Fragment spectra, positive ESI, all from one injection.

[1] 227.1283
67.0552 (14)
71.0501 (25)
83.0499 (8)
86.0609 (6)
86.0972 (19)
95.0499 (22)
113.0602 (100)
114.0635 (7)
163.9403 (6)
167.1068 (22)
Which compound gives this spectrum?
Precursor loses C2H4O2 to 167.1068. Small ions: 113.0602 C6H9O2+, 95.0499 C6H7O+, 86.0972 C5H12N+, 83.0499 C5H7O+, 71.0501 C4H7O+, 67.0552 C5H7+. It comes off at 390 s.

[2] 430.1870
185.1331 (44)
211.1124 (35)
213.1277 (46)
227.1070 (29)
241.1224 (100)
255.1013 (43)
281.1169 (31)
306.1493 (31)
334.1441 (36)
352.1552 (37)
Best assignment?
Reads as calcium adduct ion (CaC17H32N3O7+). Estimated probability 0.63. It comes off at 402 s.

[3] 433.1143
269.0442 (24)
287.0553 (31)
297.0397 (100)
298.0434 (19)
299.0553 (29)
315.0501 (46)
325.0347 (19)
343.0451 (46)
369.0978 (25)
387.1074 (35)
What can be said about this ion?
Unassigned. It comes off at 396 s.

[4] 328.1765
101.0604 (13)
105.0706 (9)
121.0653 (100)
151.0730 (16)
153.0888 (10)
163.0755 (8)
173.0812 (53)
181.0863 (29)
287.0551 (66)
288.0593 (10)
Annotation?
Small ions: 105.0706 C8H9+, 101.0604 C5H9O2+. It comes off at 391 s.

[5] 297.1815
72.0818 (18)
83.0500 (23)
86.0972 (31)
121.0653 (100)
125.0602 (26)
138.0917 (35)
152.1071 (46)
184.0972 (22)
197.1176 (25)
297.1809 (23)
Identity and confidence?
Tentative composition C15H25N2O4+. Estimated probability 0.65. It comes off at 394 s.
Peak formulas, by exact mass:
- 297.1809 = C15H25N2O4+ (precursor)
- 197.1176 = C11H17O3+
- 184.0972 = C9H14NO3+
- 152.1071 = C9H14NO+
- 138.0917 = C8H12NO+
- 125.0602 = C7H9O2+
- 86.0972 = C5H12N+
- 83.0500 = C5H7O+
- 72.0818 = C4H10N+

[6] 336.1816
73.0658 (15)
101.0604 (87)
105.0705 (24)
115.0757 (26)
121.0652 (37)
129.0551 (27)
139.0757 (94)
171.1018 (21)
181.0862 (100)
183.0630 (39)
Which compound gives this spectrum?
Candidate ion formulas, none certain: C18H26NO5+, score 0.23. Small ions: 129.0551 C6H9O3+, 115.0757 C6H11O2+, 105.0705 C8H9+, 101.0604 C5H9O2+, 73.0658 C4H9O+. It comes off at 397 s.

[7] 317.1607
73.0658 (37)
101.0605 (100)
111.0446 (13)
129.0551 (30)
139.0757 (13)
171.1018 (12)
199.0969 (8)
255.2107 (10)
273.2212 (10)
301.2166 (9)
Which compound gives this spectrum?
Tentative composition C15H25O7+. This spectrum alone may not be enough to confirm it. Estimated probability 0.57. It comes off at 401 s.
Peak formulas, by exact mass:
- 199.0969 = C10H15O4+
- 171.1018 = C9H15O3+
- 139.0757 = C8H11O2+
- 129.0551 = C6H9O3+
- 111.0446 = C6H7O2+
- 101.0605 = C5H9O2+
- 73.0658 = C4H9O+

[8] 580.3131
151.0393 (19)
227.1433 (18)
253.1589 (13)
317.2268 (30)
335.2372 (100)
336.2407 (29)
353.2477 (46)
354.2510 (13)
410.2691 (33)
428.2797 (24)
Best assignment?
Unknown. It comes off at 393 s.

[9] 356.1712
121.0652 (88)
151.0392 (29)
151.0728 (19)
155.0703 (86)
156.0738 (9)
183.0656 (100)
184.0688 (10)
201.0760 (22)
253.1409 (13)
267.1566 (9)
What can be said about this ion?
Unknown. It comes off at 396 s.

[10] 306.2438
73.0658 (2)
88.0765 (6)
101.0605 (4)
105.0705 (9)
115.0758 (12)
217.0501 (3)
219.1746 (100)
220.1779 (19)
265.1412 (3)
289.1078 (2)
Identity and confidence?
Tentative composition C19H32NO2+. Estimated probability 0.58. It comes off at 401 s.
Peak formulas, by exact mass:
- 219.1746 = C15H23O+
- 115.0758 = C6H11O2+
- 105.0705 = C8H9+
- 88.0765 = C4H10NO+

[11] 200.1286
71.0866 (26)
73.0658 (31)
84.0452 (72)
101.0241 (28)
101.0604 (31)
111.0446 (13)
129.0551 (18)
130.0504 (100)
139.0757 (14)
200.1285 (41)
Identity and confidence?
Tentative composition C10H18NO3+. This spectrum alone may not be enough to confirm it. Estimated probability 0.59. It comes off at 391 s.
Peak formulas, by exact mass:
- 200.1285 = C10H18NO3+ (precursor)
- 139.0757 = C8H11O2+
- 130.0504 = C5H8NO3+
- 129.0551 = C6H9O3+
- 111.0446 = C6H7O2+
- 101.0604 = C5H9O2+
- 101.0241 = C4H5O3+
- 84.0452 = C4H6NO+
- 73.0658 = C4H9O+
- 71.0866 = C5H11+

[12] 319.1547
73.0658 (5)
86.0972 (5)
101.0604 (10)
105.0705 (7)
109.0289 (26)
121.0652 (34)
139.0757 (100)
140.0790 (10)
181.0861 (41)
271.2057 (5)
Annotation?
Small ions: 109.0289 C6H5O2+, 105.0705 C8H9+, 101.0604 C5H9O2+, 73.0658 C4H9O+. It comes off at 397 s.

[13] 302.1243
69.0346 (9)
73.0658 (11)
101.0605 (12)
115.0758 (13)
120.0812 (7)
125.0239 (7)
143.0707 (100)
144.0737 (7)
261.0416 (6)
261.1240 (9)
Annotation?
Candidate ion formulas, none certain: C13H20NO7+, score 0.12. Small ions: 125.0239 C6H5O3+, 120.0812 C8H10N+, 115.0758 C6H11O2+, 101.0605 C5H9O2+, 73.0658 C4H9O+, 69.0346 C4H5O+. It comes off at 390 s.

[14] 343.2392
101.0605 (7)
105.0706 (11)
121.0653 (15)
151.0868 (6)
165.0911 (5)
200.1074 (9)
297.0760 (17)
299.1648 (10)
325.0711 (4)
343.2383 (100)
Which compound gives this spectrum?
Small ions: 105.0706 C8H9+, 101.0605 C5H9O2+. It comes off at 394 s.

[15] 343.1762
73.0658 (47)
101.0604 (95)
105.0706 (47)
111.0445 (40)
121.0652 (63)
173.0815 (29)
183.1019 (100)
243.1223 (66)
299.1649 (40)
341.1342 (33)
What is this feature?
Candidate ion formulas, none certain: C17H27O7+, score 0.17. Small ions: 111.0445 C6H7O2+, 105.0706 C8H9+, 101.0604 C5H9O2+, 73.0658 C4H9O+. It comes off at 397 s.

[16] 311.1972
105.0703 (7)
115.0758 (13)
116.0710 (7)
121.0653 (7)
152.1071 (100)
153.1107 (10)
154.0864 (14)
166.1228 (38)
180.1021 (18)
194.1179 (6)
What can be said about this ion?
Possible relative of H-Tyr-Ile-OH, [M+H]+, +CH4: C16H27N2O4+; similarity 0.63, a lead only. Candidate ion formulas, none certain: C16H27N2O4+, score 0.25. Small ions: 116.0710 C5H10NO2+, 115.0758 C6H11O2+, 105.0703 C8H9+. It comes off at 398 s.

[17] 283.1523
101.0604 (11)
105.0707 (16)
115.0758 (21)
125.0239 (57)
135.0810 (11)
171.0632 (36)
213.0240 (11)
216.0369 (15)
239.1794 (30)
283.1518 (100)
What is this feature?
Small ions: 115.0758 C6H11O2+, 105.0707 C8H9+, 101.0604 C5H9O2+. It comes off at 395 s.

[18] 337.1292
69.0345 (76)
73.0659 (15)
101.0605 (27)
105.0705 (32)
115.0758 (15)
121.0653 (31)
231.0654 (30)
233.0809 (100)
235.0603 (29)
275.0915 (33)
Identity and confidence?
Candidate ion formulas, none certain: C17H21O7+, score 0.19. Small ions: 115.0758 C6H11O2+, 105.0705 C8H9+, 101.0605 C5H9O2+, 73.0659 C4H9O+, 69.0345 C4H5O+. It comes off at 390 s.

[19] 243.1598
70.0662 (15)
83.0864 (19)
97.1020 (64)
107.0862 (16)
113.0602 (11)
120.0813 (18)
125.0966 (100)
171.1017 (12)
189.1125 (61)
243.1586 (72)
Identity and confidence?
Precursor loses C6H10O4 to 97.1020. Small ions: 125.0966 C8H13O+, 120.0813 C8H10N+, 113.0602 C6H9O2+, 107.0862 C8H11+, 97.1020 C7H13+, 83.0864 C6H11+, 70.0662 C4H8N+. It comes off at 392 s.

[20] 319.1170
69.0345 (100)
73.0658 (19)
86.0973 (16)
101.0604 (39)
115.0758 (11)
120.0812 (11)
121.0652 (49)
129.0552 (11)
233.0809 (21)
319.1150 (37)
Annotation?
Small ions: 129.0552 C6H9O3+, 120.0812 C8H10N+, 115.0758 C6H11O2+, 101.0604 C5H9O2+, 86.0973 C5H12N+, 73.0658 C4H9O+, 69.0345 C4H5O+. It comes off at 390 s.

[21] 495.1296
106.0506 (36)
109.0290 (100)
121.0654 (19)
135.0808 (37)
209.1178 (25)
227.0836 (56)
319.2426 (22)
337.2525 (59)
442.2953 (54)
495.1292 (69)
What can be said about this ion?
Small ions: 109.0290 C6H5O2+, 106.0506 C3H8NO3+. It comes off at 402 s.

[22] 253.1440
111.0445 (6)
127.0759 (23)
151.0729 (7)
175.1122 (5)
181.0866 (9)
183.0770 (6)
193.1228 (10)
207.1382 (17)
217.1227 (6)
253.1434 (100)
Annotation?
Tentative composition C14H21O4+. Estimated probability 0.82. It comes off at 389 s.
Peak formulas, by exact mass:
- 253.1434 = C14H21O4+ (precursor)
- 217.1227 = C14H17O2+
- 207.1382 = C13H19O2+
- 193.1228 = C12H17O2+
- 181.0866 = C10H13O3+
- 175.1122 = C12H15O+
- 127.0759 = C7H11O2+
- 111.0445 = C6H7O2+

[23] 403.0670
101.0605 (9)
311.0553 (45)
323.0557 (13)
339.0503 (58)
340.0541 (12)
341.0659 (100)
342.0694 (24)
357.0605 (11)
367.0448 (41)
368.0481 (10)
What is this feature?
Candidate ion formulas, none certain: C16H15F3N2O5P+, score 0.29. Small ions: 101.0605 C5H9O2+. It comes off at 393 s.

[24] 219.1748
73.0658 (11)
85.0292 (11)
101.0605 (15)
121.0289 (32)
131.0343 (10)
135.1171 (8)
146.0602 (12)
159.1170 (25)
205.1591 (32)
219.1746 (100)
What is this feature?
Small ions: 159.1170 C12H15+, 135.1171 C10H15+, 73.0658 C4H9O+. It comes off at 398 s.

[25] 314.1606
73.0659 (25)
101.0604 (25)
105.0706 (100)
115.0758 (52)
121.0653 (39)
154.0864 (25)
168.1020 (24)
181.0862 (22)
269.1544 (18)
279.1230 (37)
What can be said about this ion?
Tentative composition C15H24NO6+. This ion alone may not settle the call. Estimated probability 0.54. It comes off at 392 s.
Peak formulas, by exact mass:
- 279.1230 = C15H19O5+
- 181.0862 = C10H13O3+
- 168.1020 = C9H14NO2+
- 154.0864 = C8H12NO2+
- 115.0758 = C6H11O2+
- 105.0706 = C8H9+
- 101.0604 = C5H9O2+
- 73.0659 = C4H9O+

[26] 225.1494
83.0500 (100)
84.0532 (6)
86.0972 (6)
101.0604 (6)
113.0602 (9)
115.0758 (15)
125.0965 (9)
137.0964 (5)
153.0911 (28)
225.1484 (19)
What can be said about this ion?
Tentative composition C13H21O3+. Estimated probability 0.73. It comes off at 398 s.
Peak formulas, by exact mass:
- 153.0911 = C9H13O2+
- 137.0964 = C9H13O+
- 125.0965 = C8H13O+
- 115.0758 = C6H11O2+
- 113.0602 = C6H9O2+
- 101.0604 = C5H9O2+
- 83.0500 = C5H7O+

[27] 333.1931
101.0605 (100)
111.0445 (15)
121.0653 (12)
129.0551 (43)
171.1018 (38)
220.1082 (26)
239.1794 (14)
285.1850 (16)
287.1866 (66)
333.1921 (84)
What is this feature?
Candidate ion formulas, none certain: C17H25N4O3+, score 0.18. Small ions: 129.0551 C6H9O3+, 111.0445 C6H7O2+, 101.0605 C5H9O2+. It comes off at 395 s.

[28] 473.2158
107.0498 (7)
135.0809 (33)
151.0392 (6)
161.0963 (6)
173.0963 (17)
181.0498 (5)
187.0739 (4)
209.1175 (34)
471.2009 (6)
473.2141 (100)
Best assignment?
Candidate ion formulas, none certain: C26H33O8+, score 0.68; C19H38O11P+, score 0.08. If C26H33O8+: assigned ions: 209.1175 C12H17O3+, 181.0498 C9H9O4+, 173.0963 C12H13O+, 161.0963 C11H13O+, 151.0392 C8H7O3+, 107.0498 C7H7O+. It comes off at 402 s.

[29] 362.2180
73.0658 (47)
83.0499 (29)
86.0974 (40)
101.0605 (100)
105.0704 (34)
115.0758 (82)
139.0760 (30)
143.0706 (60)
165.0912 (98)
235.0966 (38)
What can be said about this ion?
Candidate ion formulas, none certain: C17H32NO7+, score 0.48. Small ions: 115.0758 C6H11O2+, 105.0704 C8H9+, 101.0605 C5H9O2+, 86.0974 C5H12N+, 83.0499 C5H7O+, 73.0658 C4H9O+. It comes off at 403 s.

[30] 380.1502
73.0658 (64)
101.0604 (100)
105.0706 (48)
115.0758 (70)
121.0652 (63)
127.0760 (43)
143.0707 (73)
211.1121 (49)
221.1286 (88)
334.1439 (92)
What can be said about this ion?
Reads as calcium adduct ion (CaC16H26N3O5+). Estimated probability 0.51. It comes off at 396 s.

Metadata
Source: Fusarium fujikuroi
Mass spectrometer: Q Exactive
Medium: low-nitrogen ICI medium (6 mM NH4NO3)
Material: culture extract
Treatment: conditioned medium of R. solanacearum GMI1000 (ralsolamycin producer)
Dataset: Fusarium
Repository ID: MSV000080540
